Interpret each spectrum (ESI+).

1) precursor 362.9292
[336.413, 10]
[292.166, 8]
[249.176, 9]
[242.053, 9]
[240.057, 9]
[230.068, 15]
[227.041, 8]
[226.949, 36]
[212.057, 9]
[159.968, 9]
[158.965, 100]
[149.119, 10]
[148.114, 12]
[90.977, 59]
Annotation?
Likely inorganic or metal-containing ion. Estimated probability 0.80. It comes off at 755 s.

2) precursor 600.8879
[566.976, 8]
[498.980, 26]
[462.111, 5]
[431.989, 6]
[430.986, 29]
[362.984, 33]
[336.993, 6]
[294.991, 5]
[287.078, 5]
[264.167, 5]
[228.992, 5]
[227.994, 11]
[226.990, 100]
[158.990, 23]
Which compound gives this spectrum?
Likely inorganic or metal-containing ion. Estimated probability 0.80. It comes off at 753 s.

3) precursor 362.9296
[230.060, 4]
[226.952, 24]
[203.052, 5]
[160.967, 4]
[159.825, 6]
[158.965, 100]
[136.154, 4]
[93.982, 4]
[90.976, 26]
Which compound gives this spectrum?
Likely inorganic or metal-containing ion. Estimated probability 0.80. It comes off at 789 s.

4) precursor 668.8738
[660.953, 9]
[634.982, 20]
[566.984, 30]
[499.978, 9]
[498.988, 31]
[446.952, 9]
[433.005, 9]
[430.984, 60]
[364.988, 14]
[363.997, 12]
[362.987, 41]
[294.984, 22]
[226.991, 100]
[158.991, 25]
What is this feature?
Likely inorganic or metal-containing ion. This scan alone may not settle the call. Estimated probability 0.78. It comes off at 747 s.

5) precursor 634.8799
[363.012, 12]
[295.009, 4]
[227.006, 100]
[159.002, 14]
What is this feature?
Likely inorganic or metal-containing ion. This scan alone may not settle the call. Estimated probability 0.78. It comes off at 765 s.

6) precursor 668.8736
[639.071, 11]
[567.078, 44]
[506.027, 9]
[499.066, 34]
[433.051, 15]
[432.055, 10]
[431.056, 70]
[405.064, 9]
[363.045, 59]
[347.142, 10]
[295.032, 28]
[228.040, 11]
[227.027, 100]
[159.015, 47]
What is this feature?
Likely inorganic or metal-containing ion. This scan alone may not settle the call. Estimated probability 0.72. It comes off at 749 s.

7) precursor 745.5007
[745.501, 18] C38H75NaO10P+ precursor
[434.231, 37]
[433.229, 100]
[431.924, 11]
[404.915, 16]
[336.925, 19]
[335.253, 15] C19H36NaO3+
[294.942, 15]
[270.976, 18]
[268.944, 15]
[265.959, 22]
[226.951, 49]
[200.954, 20]
[195.004, 11]
Which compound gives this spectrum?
Tentative composition C38H75NaO10P+. It comes off at 727 s.

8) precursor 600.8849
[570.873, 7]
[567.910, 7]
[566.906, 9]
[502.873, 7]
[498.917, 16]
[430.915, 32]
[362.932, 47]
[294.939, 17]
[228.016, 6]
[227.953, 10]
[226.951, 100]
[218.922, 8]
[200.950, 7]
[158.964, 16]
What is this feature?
Likely inorganic or metal-containing ion. This scan alone may not settle the call. Estimated probability 0.76. It comes off at 720 s.

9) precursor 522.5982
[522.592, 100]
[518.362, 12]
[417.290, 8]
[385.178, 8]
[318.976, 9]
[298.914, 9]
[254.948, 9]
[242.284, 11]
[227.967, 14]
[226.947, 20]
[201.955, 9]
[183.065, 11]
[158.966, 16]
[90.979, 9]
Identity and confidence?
Tentative composition C36H76N+. It comes off at 746 s.

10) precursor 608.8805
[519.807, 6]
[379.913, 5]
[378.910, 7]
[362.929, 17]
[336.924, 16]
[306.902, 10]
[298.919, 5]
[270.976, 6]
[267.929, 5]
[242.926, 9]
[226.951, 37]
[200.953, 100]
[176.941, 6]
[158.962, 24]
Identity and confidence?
Likely inorganic or metal-containing ion. This scan alone may not settle the call. Estimated probability 0.75. It comes off at 792 s.

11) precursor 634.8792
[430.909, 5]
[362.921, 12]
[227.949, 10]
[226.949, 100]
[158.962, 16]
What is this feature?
Likely inorganic or metal-containing ion. Estimated probability 0.80. It comes off at 699 s.

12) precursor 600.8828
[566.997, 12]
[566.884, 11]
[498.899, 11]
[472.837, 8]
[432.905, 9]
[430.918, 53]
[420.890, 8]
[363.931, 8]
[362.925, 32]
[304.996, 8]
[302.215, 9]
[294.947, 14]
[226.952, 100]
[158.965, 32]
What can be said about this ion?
Likely inorganic or metal-containing ion. This scan alone may not settle the call. Estimated probability 0.78. It comes off at 721 s.

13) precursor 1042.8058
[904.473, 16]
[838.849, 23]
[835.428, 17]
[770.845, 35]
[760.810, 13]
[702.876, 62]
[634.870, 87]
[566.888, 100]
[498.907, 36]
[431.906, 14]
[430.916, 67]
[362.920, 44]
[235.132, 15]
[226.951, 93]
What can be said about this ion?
Tentative composition C64H109NNaO8+. This ion alone may not settle the call. Some main peaks are unassigned, so the spectrum may be mixed. It comes off at 726 s.

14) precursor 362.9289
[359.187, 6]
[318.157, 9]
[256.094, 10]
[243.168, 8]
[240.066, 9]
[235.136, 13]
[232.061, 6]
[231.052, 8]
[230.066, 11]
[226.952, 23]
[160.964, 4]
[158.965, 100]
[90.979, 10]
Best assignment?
Likely inorganic or metal-containing ion. This scan alone may not settle the call. Estimated probability 0.68. It comes off at 692 s.

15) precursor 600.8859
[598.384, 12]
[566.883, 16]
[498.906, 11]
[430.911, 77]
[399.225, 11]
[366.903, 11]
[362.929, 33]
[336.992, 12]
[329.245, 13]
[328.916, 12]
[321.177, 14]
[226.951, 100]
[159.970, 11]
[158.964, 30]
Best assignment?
Likely inorganic or metal-containing ion. Estimated probability 0.80. It comes off at 684 s.

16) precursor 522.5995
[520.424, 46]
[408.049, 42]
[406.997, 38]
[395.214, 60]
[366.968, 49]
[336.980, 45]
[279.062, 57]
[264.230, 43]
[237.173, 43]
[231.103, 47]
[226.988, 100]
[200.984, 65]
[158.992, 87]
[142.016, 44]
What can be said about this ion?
Tentative composition C36H76N+. This scan alone may not settle the call. It comes off at 747 s.

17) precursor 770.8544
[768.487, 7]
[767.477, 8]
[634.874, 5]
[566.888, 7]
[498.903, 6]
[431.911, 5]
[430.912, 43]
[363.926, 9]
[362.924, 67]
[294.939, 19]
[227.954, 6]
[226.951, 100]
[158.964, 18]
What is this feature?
Probably not a sample metabolite as such: salt cluster ion, C11H7O18F6Na10+. Estimated probability 0.90. It comes off at 726 s.

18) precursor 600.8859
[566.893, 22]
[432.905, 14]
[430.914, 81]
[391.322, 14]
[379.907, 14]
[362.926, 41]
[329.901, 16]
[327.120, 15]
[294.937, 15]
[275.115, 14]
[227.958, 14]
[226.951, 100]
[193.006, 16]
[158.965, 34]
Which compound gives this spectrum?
Likely inorganic or metal-containing ion. This scan alone may not settle the call. Estimated probability 0.78. It comes off at 686 s.

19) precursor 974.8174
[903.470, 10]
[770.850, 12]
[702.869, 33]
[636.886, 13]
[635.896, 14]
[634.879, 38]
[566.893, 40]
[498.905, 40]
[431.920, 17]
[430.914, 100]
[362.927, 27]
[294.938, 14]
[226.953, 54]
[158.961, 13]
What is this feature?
Tentative composition C63H108NO6+. This scan alone may not settle the call. Some main peaks are unassigned, so the spectrum may be mixed. It comes off at 723 s.

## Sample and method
Study organism: Scleractinia
Acquired on: maXis
Preparation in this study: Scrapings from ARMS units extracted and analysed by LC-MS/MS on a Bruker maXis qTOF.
Material: ARMS unit scrapings
Method: maXis qTOF LC-MS
Setting: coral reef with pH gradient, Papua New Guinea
Title: Papua New Guinea pH gradient ARMS
